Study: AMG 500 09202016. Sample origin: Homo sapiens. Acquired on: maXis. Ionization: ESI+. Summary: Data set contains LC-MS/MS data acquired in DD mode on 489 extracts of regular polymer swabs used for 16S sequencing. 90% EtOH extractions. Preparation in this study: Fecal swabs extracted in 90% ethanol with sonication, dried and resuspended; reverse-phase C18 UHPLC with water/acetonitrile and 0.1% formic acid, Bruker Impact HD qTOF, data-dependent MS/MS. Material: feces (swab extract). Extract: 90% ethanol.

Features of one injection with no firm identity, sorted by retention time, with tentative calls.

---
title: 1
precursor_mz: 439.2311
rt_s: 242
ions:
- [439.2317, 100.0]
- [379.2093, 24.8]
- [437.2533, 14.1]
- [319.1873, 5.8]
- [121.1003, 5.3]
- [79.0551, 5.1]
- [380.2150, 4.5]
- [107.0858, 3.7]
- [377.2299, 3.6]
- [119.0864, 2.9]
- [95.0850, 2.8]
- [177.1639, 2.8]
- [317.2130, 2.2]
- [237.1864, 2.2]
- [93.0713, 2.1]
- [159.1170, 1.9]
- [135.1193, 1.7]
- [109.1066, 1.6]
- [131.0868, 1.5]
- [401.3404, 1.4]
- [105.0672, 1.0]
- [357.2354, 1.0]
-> Ion formula probably C21H36NaO8+. A better scan would help confirm this.

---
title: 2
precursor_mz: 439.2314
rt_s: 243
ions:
- [439.2314, 100.0, "C21H36NaO8+ precursor"]
- [379.2103, 22.0, "C19H32NaO6+"]
- [437.2520, 11.4]
- [95.0871, 4.7]
- [319.1887, 4.7, "C17H28NaO4+"]
- [380.2148, 4.5]
- [177.1644, 4.4, "C13H21+"]
- [377.2355, 2.9]
- [107.0887, 2.8]
- [121.1030, 2.6]
- [93.0704, 2.3, "C7H9+"]
- [135.1178, 1.7, "C10H15+"]
- [109.1008, 1.2, "C8H13+"]
- [259.1692, 1.1, "C15H24NaO2+"]
- [317.2106, 1.1, "C18H30NaO3+"]
- [178.1704, 0.9]
- [149.1362, 0.9]
-> Ion formula probably C21H36NaO8+. A better scan would help confirm this. Confidence 0.80.

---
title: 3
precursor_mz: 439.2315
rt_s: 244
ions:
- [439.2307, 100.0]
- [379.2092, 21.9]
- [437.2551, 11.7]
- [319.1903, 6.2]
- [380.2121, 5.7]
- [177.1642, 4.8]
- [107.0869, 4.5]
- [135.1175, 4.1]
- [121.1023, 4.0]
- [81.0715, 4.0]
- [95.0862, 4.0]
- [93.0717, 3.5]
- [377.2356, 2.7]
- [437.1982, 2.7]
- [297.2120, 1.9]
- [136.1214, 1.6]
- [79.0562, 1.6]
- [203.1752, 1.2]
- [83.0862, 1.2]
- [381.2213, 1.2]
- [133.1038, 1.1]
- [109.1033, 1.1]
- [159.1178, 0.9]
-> Ion formula probably C21H36NaO8+. A better scan would help confirm this.

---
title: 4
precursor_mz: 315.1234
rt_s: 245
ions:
- [149.0601, 100.0, "C9H9O2+"]
- [105.0340, 33.5, "C7H5O+ benzoyl"]
- [95.0896, 11.1]
- [150.0638, 10.7]
- [298.2711, 7.2]
- [280.2569, 5.0]
- [119.0827, 4.6]
- [226.0437, 4.6]
- [221.1558, 4.3]
- [313.2399, 4.3]
- [151.0579, 4.2]
- [160.1242, 4.2]
- [313.2167, 4.1]
-> [M+H]+ of C18H18O5, probably Diethylene glycol dibenzoate, O=C(OCCOCCOC(=O)c1ccccc1)c1ccccc1. A better scan would help confirm this. Confidence 0.80.
Possible structures for C18H18O5 [M+H]+ (probability): Diethylene glycol dibenzoate, O=C(OCCOCCOC(=O)c1ccccc1)c1ccccc1 (80%) | not listed (20%)

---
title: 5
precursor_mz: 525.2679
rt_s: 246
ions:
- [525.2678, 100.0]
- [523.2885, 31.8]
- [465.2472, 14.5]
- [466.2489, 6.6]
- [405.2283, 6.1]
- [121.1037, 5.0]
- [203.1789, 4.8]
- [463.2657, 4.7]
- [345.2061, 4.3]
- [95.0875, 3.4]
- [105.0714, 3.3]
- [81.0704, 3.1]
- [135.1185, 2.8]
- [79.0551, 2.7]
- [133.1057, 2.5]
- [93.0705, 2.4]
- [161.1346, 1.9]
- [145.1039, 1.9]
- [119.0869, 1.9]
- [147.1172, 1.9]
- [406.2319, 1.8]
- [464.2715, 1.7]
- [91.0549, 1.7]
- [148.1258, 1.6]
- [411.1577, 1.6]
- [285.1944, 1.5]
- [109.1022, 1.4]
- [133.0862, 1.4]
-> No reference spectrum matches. No confident formula. Mass differences fit C2H4O2 to 465.2472, C6H12O6 to 345.2061. Low-mass fragments fit 147.1172 C11H15+, 119.0869 C9H11+, 93.0705 C7H9+, 91.0549 C7H7+, 81.0704 C6H9+, 79.0551 C6H7+.

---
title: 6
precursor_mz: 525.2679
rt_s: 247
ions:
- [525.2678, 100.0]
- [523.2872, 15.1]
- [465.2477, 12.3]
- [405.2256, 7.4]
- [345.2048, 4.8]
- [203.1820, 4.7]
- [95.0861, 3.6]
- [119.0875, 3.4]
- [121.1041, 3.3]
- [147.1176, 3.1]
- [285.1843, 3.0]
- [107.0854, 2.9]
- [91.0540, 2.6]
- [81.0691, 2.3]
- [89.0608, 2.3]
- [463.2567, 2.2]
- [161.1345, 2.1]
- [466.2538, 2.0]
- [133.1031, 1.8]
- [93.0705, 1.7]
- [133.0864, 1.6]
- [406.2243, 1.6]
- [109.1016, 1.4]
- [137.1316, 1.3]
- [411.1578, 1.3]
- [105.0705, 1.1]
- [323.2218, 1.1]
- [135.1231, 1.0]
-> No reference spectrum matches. No confident formula. Mass differences fit C2H4O2 to 465.2477, C6H12O6 to 345.2048. Low-mass fragments fit 147.1176 C11H15+, 109.1016 C8H13+, 107.0854 C8H11+, 105.0705 C8H9+, 95.0861 C7H11+, 93.0705 C7H9+, 91.0540 C7H7+, 89.0608 C4H9O2+.

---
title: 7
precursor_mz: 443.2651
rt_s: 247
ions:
- [203.1797, 100.0, "C15H23+"]
- [147.1186, 46.7, "C11H15+"]
- [119.0854, 32.0, "C9H11+"]
- [95.0852, 30.8, "C7H11+"]
- [133.1017, 30.4, "C10H13+"]
- [107.0866, 28.0, "C8H11+"]
- [93.0713, 26.1, "C7H9+"]
- [121.1025, 25.3, "C9H13+"]
- [89.0601, 24.1, "C4H9O2+"]
- [81.0717, 23.1]
- [161.1325, 20.0, "C12H17+"]
- [263.2022, 19.0, "C17H27O2+"]
- [105.0697, 16.7, "C8H9+"]
- [91.0547, 12.3, "C7H7+"]
- [323.2213, 11.9]
- [135.1189, 11.6]
- [264.2101, 11.4, "C17H28O2+•"]
- [79.0558, 10.7]
- [149.1316, 10.6]
- [221.1911, 10.0, "C15H25O+"]
- [243.2125, 8.2, "C18H27+"]
- [108.0891, 7.7]
- [203.1423, 6.9]
- [123.1182, 6.8, "C9H15+"]
- [177.1127, 6.8, "C8H17O4+"]
- [187.1482, 6.8]
- [145.1034, 6.6]
- [85.0631, 6.5]
-> Ion formula probably C23H39O8+. Confidence 0.56.
Possible structures for C23H38O8 [M+H]+ (probability): Cochliobolin E, CC(=O)OCC1C2C(COC3OC(CO)C(O)C(O)C3O)=C(C)C1(C)CCC2C(C)C (11%) | not listed (89%)

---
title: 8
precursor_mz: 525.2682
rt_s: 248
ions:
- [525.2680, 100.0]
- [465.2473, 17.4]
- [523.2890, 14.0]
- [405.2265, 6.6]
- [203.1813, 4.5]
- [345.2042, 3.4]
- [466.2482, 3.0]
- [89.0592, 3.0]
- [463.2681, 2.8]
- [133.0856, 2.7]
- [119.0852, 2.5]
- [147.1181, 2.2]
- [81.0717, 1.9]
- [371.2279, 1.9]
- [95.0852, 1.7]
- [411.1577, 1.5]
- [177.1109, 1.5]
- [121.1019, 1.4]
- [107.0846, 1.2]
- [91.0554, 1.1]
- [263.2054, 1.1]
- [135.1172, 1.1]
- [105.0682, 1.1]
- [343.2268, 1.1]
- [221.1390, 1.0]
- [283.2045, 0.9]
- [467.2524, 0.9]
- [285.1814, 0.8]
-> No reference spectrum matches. No confident formula. Mass differences fit C2H4O2 to 465.2473, C6H12O6 to 345.2042. Low-mass fragments fit 147.1181 C11H15+, 135.1172 C10H15+, 121.1019 C9H13+, 91.0554 C7H7+.
